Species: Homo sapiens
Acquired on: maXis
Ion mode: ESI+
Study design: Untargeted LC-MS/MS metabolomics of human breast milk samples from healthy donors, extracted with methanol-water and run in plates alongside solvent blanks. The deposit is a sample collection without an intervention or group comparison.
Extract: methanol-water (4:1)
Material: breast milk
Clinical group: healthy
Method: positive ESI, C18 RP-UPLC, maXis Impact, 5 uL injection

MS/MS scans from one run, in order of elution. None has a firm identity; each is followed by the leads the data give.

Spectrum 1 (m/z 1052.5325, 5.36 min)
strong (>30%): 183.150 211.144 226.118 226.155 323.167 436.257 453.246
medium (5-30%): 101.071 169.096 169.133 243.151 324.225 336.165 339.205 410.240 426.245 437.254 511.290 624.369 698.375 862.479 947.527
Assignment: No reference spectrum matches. No formula scored well. Fragments with one fitting formula: 101.071 C4H9N2O+.

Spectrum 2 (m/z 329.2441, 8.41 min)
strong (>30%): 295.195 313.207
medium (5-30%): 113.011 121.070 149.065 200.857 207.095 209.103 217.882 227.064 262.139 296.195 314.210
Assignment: Best ion formula, uncertain: C20H34NaO2+. Another ion of the same compound would help confirm this. Much of the strong signal is not assigned to this ion.

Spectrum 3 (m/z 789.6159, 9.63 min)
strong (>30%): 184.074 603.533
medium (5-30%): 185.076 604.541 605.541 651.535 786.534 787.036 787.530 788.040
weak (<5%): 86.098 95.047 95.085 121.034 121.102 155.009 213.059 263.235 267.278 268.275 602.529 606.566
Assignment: A weak lead: PC 36:1, C44H86NO8P, [M+H]+. The selected precursor is its M+1 isotope peak. Estimated probability 0.64.
